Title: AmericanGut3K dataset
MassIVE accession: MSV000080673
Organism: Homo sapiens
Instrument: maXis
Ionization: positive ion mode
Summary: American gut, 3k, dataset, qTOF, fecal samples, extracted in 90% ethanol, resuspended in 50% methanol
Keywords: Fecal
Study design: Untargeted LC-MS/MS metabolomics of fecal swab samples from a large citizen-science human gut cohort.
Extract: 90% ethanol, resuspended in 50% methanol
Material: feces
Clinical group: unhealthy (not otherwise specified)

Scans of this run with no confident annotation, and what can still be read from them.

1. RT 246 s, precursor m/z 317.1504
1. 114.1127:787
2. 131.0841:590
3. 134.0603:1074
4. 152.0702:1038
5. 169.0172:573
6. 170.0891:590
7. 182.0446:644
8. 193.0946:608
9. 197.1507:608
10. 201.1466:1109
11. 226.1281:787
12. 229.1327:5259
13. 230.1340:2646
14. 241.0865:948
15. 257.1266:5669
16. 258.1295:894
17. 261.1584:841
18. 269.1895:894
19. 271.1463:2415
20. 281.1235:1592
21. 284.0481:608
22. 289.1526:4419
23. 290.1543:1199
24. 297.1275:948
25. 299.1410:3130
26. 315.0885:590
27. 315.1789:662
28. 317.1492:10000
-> C17H21N2O4+; most likely C17H20N2O4 as [M+H]+. No structure assigned.

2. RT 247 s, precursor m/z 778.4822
1. 89.0334:798
2. 120.0792:851
3. 133.0832:1595
4. 135.0695:825
5. 135.1245:984
6. 147.1203:798
7. 190.0704:958 "C7H12NO5+"
8. 215.1266:10000 "C11H19O4+"
9. 216.1323:798
10. 257.1090:958
11. 280.1478:798
12. 285.1306:798 "C14H21O6+"
13. 305.0215:905
14. 345.1125:851 "C22H17O4+"
15. 347.1429:1091 "C26H19O+"
16. 347.2038:1702 "C17H31O7+"
17. 389.2155:1250 "C19H33O8+"
18. 392.2268:878 "C18H34NO8+"
19. 407.0785:851 "C15H19O13+"
20. 409.2542:931 "C23H37O6+"
21. 416.1785:851
22. 513.2880:1064 "C23H45O12+"
23. 638.3730:825
24. 643.3790:905
25. 745.4344:878
26. 775.3797:1117
27. 775.4938:958
28. 778.4728:5640 "C35H72NO17+ precursor"
-> C35H72NO17+; most likely C35H68O17 as [M+NH4]+. No structure assigned. This scan alone may not settle the call. Confidence 0.84.
Candidates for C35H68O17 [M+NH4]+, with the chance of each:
O=C(O)CCCCCCCC(=O)OCCOCCOCCOCCOCCOCCOCCOCCOCCOCCOCCOCCOCCO (in silico), p=17%
other, p=83%

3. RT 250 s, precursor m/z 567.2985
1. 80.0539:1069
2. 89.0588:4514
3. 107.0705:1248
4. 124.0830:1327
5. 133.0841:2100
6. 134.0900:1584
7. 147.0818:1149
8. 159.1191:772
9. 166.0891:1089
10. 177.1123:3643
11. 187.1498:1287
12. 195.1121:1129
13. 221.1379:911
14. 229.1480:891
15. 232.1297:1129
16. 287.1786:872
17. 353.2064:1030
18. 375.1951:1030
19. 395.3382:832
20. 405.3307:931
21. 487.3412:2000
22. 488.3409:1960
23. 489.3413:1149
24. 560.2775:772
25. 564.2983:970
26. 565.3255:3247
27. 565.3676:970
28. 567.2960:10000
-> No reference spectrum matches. No formula scored well. Mass differences fit SO3 to 487.3412. Small ions: 107.0705 C4H11O3+, 89.0588 C4H9O2+.

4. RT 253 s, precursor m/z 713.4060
1. 121.0648:1074 "C8H9O+"
2. 133.0863:1359
3. 135.0834:1779
4. 147.0766:1091
5. 171.0818:654
6. 173.0997:587
7. 177.1280:1779
8. 186.0938:889
9. 253.1501:1276
10. 265.1621:1761 "C12H25O6+"
11. 267.1767:1158
12. 293.1868:2651
13. 311.1976:1292 "C21H27O2+"
14. 320.1688:587
15. 338.1066:654
16. 339.1948:5654 "C22H27O3+"
17. 340.1957:1611
18. 341.2082:1661 "C22H29O3+"
19. 355.1130:822
20. 355.1937:789
21. 357.2040:10000 "C22H29O4+"
22. 358.2108:3137 "C22H30O4+•"
23. 359.2188:1091 "C22H31O4+"
24. 411.2738:638 "C23H39O6+"
25. 517.2480:721
26. 656.2465:638
27. 710.3784:1040
28. 711.4092:1309
-> Ion formula probably C44H57O8+. This ion alone may not settle the call. Confidence 0.81.

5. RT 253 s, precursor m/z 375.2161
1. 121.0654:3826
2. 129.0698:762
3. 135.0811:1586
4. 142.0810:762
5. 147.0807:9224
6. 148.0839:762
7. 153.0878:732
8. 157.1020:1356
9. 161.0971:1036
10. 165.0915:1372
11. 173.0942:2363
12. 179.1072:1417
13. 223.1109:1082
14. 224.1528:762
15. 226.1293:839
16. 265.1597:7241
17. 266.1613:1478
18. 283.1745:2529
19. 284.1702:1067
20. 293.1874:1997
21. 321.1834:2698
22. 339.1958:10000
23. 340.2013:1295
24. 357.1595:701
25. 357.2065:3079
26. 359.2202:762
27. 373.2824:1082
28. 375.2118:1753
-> The ion is C22H31O5+. This ion alone may not settle the call.

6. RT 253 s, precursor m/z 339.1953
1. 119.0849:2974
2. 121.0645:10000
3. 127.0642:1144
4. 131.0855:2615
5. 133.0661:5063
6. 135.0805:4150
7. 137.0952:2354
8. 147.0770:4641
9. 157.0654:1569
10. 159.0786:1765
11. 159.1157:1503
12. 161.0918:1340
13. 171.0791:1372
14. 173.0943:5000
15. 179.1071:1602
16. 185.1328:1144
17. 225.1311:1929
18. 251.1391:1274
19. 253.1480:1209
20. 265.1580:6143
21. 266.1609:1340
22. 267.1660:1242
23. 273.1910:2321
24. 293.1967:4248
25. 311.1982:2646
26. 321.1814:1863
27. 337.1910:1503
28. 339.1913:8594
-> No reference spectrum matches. No formula scored well. Mass differences fit CO to 311.1982. Small ions: 159.1157 C12H15+, 135.0805 C9H11O+, 131.0855 C10H11+, 119.0849 C9H11+.

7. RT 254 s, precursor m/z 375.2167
1. 121.0632:1482
2. 133.0991:528
3. 135.0795:2515 "C9H11O+"
4. 147.0796:7710 "C10H11O+"
5. 157.1012:1740 "C12H13+"
6. 159.1157:550 "C12H15+"
7. 171.0804:539 "C12H11O+"
8. 173.0941:1897
9. 175.1100:539 "C12H15O+"
10. 180.1087:1021
11. 197.0956:550 "C14H13O+"
12. 265.1576:10000 "C19H21O+"
13. 266.1575:1897
14. 283.1696:1515 "C19H23O2+"
15. 284.1763:1089 "C19H24O2+•"
16. 293.1913:1077
17. 295.1986:595
18. 311.2002:864 "C21H27O2+"
19. 321.1855:1357 "C22H25O2+"
20. 324.1320:539
21. 339.1950:9810 "C22H27O3+"
22. 340.2003:1335
23. 357.2076:5601
24. 358.2123:1357
25. 373.1612:662
26. 373.1879:853
27. 373.2729:741
28. 375.2153:875 "C22H31O5+ precursor"
-> C22H31O5+; most likely C22H30O5 as [M+H]+. No structure assigned. Likely class: Steroids and steroid derivatives. Confidence 0.90.

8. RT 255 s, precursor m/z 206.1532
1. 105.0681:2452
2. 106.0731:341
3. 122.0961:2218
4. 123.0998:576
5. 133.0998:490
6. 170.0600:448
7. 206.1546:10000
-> The ion is C13H20NO+. This scan alone may not settle the call.

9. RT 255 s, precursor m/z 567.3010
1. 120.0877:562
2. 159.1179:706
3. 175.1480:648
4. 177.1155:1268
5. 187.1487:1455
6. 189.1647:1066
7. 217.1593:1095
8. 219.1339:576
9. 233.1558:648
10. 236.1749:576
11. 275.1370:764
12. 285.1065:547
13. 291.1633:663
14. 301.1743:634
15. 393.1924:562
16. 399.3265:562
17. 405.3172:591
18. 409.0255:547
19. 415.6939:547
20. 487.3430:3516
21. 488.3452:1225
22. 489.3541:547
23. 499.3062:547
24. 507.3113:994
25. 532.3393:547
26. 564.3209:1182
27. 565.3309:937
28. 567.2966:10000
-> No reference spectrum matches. No formula scored well. Mass differences fit SO3 to 487.3430.

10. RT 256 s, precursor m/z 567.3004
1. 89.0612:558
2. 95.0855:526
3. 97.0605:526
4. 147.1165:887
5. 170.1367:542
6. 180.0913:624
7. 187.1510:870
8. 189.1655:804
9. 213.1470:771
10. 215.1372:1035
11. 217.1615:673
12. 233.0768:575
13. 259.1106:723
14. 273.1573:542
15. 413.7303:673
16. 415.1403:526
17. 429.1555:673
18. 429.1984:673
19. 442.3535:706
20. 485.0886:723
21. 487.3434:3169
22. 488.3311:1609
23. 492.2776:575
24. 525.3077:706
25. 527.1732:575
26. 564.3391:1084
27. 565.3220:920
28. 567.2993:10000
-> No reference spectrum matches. No formula scored well. Mass differences fit SO3 to 487.3434. Small ions: 147.1165 C11H15+, 95.0855 C7H11+.

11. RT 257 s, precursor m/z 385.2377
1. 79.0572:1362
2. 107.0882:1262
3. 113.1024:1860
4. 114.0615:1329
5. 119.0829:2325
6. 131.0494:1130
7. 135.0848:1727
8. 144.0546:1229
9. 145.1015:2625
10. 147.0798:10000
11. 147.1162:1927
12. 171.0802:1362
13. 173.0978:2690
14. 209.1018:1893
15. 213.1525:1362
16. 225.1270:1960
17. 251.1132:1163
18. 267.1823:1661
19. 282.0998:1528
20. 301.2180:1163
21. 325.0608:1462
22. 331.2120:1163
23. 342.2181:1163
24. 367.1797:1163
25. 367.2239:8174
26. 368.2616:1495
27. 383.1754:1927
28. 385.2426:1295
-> The ion is C24H33O4+.

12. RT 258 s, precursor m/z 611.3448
1. 89.0595:1289
2. 126.0892:406
3. 133.0871:388
4. 148.0759:370
5. 150.0907:3545 "C9H12NO+"
6. 166.0871:1885
7. 168.1013:6240 "C9H14NO2+"
8. 169.1081:829 "C7H13N4O+"
9. 229.8072:370
10. 233.1634:496 "C14H21N2O+"
11. 275.1736:2615 "C16H23N2O2+"
12. 276.1792:1082
13. 277.1543:622 "C15H21N2O3+"
14. 291.1691:1398 "C16H23N2O3+"
15. 291.6831:352
16. 293.1850:10000 "C16H25N2O3+"
17. 294.1938:1416 "C19H24N3+"
18. 309.2216:379
19. 365.1755:415 "C23H25O4+"
20. 383.1465:433 "C22H23O6+"
21. 504.2046:361
22. 590.2960:613
23. 591.3223:361
24. 608.3384:640
25. 608.3844:613
26. 609.2830:532
27. 609.3318:1920
28. 611.3457:6143 "C33H47N4O7+ precursor"
-> C33H47N4O7+; most likely C33H46N4O7 as [M+H]+. No structure assigned. This scan alone may not settle the call. Confidence 0.74.

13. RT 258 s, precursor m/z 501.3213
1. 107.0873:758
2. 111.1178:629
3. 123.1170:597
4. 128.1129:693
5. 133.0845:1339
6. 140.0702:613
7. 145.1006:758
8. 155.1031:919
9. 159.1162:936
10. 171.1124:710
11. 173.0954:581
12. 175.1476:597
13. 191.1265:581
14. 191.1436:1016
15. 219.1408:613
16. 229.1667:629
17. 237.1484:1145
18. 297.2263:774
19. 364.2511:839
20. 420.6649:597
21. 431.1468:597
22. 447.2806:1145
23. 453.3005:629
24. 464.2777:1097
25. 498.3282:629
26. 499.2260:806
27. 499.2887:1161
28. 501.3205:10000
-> Ion formula probably C30H45O6+. This scan alone may not settle the call.

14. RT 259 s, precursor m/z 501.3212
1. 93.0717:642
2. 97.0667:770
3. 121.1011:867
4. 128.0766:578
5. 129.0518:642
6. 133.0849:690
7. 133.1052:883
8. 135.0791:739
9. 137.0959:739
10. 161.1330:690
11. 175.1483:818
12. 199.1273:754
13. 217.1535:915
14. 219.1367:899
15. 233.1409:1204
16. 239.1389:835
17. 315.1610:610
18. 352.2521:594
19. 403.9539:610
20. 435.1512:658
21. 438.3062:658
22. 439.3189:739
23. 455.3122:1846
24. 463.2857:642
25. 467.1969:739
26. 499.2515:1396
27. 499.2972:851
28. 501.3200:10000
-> Ion formula probably C30H45O6+.

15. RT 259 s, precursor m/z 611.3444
1. 89.0581:265
2. 124.0797:197
3. 133.1006:202
4. 150.0901:2966 "C9H12NO+"
5. 152.0754:202
6. 166.0861:246
7. 168.1010:4712 "C9H14NO2+"
8. 169.1032:800
9. 177.1167:342
10. 221.1470:193
11. 233.1612:660
12. 234.1686:381
13. 275.1725:2163
14. 276.1769:511
15. 293.1857:9526 "C16H25N2O3+"
16. 294.1877:1185
17. 318.1516:241
18. 344.1739:246
19. 353.1999:241
20. 593.3215:241
21. 609.0209:284
22. 609.3250:679
23. 611.3422:10000 "C33H47N4O7+ precursor"
-> C33H47N4O7+; most likely C33H46N4O7 as [M+H]+. No structure assigned. Likely class: Tetrapyrroles and derivatives. This scan alone may not settle the call. Confidence 0.79.

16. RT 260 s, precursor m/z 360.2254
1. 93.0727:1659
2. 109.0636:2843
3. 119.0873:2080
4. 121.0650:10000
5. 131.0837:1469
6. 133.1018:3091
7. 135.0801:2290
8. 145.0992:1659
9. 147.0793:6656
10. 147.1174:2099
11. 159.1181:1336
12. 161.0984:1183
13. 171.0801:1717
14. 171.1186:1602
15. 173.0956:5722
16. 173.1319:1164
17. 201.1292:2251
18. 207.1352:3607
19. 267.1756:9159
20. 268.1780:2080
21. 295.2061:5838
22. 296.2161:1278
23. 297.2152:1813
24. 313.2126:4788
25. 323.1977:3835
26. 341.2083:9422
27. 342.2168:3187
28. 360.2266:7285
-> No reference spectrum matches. No formula scored well. Small ions: 173.1319 C13H17+, 121.0650 C8H9O+.

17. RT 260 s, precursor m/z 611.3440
1. 89.0626:575
2. 108.0782:368
3. 133.0855:756
4. 150.0905:3635 "C9H12NO+"
5. 166.0902:749
6. 168.1010:6055 "C9H14NO2+"
7. 169.1045:675
8. 177.1098:441
9. 221.1401:381
10. 253.1773:341
11. 275.1749:2773 "C16H23N2O2+"
12. 276.1791:428
13. 277.1545:274
14. 292.1781:327
15. 293.1842:10000 "C16H25N2O3+"
16. 294.1877:1771
17. 303.1738:314
18. 348.1991:301
19. 440.4980:267
20. 484.2448:348
21. 593.3250:348
22. 600.3093:374
23. 608.3063:408
24. 608.3517:562
25. 608.6675:294
26. 609.3452:435
27. 609.3802:595
28. 611.3430:7739 "C33H47N4O7+ precursor"
-> C33H47N4O7+; most likely C33H46N4O7 as [M+H]+. No structure assigned. This scan alone may not settle the call. Confidence 0.79.

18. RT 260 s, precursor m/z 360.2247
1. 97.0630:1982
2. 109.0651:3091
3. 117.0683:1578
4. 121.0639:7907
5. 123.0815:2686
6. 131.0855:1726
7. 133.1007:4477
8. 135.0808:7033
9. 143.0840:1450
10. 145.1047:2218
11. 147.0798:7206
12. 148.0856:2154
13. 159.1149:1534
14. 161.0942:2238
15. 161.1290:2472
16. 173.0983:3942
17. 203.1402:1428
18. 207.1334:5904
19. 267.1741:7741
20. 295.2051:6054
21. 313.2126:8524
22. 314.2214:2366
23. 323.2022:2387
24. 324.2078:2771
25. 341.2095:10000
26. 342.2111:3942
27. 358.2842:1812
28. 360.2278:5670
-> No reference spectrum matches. No formula scored well. Small ions: 135.0808 C9H11O+, 133.1007 C10H13+, 131.0855 C10H11+, 109.0651 C7H9O+.

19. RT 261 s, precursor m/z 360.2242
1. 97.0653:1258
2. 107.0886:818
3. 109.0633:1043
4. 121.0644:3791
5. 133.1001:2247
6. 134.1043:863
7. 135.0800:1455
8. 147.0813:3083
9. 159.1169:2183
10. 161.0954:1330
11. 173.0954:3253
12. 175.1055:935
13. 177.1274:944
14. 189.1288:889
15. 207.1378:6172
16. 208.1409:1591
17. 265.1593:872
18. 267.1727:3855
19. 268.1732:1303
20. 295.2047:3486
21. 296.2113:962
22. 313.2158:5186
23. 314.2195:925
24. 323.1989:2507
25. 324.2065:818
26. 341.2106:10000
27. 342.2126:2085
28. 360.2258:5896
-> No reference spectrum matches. No formula scored well. Small ions: 159.1169 C12H15+, 133.1001 C10H13+, 97.0653 C6H9O+.
